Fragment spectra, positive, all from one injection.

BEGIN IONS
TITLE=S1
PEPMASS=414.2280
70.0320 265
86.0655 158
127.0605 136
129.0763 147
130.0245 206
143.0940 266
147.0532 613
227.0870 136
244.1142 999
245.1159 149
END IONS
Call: Reads as magnesium adduct ion (MgC18H36N3O4S+). Retention time: 1.0 min.

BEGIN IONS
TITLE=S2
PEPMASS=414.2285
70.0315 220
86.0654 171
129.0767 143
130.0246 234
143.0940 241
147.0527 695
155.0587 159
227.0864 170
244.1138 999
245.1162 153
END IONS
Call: Reads as magnesium adduct ion (MgC18H36N3O4S+). Retention time: 1.1 min.

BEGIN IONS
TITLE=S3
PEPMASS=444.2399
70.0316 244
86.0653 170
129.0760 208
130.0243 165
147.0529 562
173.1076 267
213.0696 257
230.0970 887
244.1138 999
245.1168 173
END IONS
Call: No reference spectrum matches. No confident formula. Small ions: 173.1076 C11H13N2+. Retention time: 1.1 min.

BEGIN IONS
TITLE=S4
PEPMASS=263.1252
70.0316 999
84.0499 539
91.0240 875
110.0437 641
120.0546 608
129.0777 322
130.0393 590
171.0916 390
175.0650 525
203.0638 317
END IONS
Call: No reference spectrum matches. No confident formula. Small ions: 171.0916 C11H11N2+. Retention time: 1.1 min.

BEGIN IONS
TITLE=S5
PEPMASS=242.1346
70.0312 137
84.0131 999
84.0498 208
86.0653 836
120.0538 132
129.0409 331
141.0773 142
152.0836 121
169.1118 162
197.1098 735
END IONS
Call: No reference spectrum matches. No confident formula. Small ions: 141.0773 C5H9N4O+. Retention time: 1.1 min.

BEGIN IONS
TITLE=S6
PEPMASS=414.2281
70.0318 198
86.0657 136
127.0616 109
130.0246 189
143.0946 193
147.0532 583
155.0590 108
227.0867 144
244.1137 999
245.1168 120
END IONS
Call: Reads as magnesium adduct ion (MgC18H36N3O4S+). Retention time: 1.1 min.

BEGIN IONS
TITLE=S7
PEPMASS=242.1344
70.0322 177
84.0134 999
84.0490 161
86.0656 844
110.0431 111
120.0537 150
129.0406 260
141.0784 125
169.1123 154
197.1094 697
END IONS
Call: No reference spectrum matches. No confident formula. Retention time: 1.1 min.

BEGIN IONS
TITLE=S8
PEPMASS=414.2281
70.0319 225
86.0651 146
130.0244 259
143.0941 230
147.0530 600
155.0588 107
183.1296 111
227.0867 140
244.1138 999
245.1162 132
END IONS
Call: Reads as magnesium adduct ion (MgC18H36N3O4S+). Retention time: 1.1 min.

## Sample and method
Species named by the depositors: Skin microbe isolates
Mass spectrometer: impact HD
Study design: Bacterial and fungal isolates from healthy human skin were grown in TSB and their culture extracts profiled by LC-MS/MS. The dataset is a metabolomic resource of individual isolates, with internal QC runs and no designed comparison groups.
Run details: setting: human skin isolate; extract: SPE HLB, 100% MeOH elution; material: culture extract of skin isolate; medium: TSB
Project: Human Skin Microbiome Isolates
